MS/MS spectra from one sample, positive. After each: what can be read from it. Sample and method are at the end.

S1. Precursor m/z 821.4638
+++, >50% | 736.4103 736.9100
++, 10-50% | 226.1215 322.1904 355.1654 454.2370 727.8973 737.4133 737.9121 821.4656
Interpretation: No annotation. RT = 4.2 min

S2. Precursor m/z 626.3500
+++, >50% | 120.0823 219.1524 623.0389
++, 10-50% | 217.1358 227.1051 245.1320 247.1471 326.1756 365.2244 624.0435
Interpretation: Unknown. RT = 4.2 min

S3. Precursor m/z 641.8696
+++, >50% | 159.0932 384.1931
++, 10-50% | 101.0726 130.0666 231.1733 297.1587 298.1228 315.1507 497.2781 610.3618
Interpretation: By mass alone: 101.0726 C4H9N2O+. RT = 4.3 min

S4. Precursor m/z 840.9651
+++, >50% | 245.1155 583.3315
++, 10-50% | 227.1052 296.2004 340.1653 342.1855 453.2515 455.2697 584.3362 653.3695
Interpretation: Unassigned. RT = 4.5 min

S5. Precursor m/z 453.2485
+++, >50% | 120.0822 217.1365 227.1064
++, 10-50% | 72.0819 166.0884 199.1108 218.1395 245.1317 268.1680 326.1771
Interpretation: By mass alone: 72.0819 C4H10N+. RT = 4.2 min

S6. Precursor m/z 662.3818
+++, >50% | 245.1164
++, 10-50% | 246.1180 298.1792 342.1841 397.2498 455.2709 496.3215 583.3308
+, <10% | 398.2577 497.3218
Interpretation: Candidate ion formulas, none certain: C36H57NO8P+ (score 0.11, explains 100%). RT = 4.2 min

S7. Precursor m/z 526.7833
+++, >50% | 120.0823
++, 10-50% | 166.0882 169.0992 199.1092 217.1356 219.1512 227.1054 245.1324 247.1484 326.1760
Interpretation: Unknown. RT = 4.5 min

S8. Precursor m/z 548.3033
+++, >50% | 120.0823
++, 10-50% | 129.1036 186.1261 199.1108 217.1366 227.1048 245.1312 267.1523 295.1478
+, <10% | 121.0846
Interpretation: Best ion formula, uncertain: C26H47NO9P+. The call may need more than this one scan. Estimated probability 0.54. RT = 4.1 min.
Peak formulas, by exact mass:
  m/z 186.1261 C13H16N+

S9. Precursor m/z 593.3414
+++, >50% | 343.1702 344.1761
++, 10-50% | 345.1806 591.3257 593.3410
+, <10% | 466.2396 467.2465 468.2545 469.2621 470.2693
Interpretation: C33H45N4O6+; most likely C33H44N4O6 as [M+H]+. No structure assigned. Likely class: Tetrapyrroles and derivatives. A better scan would help confirm this. Estimated probability 0.72. RT = 4.2 min.
Structure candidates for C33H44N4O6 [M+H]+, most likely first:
  9% CCC1=C(C)C(=O)NC1CC1=NC(=Cc2[nH]c(CC3NC(=O)C(CC)C3C)c(C)c2CCC(=O)O)C(CCC(=O)O)=C1C (in silico)
  3% CCC=C(C)C(Cc1[nH]c(C=C2N=C(CC3NC(=O)C(C)=C3CC)C(C)=C2CCC(=O)O)c(CCC(=O)O)c1C)NC=O
  88% other
Peak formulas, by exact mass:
  m/z 343.1702 C24H23O2+
  m/z 344.1761 C22H22N3O+
  m/z 467.2465 C28H35O6+
  m/z 469.2621 C28H37O6+
  m/z 593.3410 C33H45N4O6+ (precursor)

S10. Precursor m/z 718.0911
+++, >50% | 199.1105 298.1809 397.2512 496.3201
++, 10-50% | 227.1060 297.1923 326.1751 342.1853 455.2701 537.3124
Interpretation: No confident match or formula. RT = 4.2 min

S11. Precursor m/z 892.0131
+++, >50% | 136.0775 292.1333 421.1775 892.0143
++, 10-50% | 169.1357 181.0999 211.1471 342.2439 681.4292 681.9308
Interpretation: By mass alone: 169.1357 C9H17N2O+. RT = 4.3 min

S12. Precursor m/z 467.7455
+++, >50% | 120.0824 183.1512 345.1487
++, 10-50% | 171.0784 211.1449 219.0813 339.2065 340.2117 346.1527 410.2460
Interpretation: Unassigned. RT = 4.3 min

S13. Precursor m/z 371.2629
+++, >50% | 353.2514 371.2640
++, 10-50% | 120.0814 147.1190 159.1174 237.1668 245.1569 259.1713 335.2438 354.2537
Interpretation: Neutral losses: H2O to 353.2514, 2 H2O to 335.2438. RT = 4.5 min

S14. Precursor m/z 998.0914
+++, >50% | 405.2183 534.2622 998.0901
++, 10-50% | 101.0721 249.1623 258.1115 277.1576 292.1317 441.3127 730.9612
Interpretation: By mass alone: 101.0721 C4H9N2O+. RT = 4.5 min

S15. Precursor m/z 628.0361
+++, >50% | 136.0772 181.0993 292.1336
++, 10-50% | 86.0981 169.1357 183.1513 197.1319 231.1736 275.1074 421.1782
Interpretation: By mass alone: 169.1357 C9H17N2O+, 86.0981 C5H12N+. Possible markers: 86.0981 (leucine or isoleucine immonium). RT = 4.4 min

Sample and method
Organism: Mus musculus
Acquired on: impact
Study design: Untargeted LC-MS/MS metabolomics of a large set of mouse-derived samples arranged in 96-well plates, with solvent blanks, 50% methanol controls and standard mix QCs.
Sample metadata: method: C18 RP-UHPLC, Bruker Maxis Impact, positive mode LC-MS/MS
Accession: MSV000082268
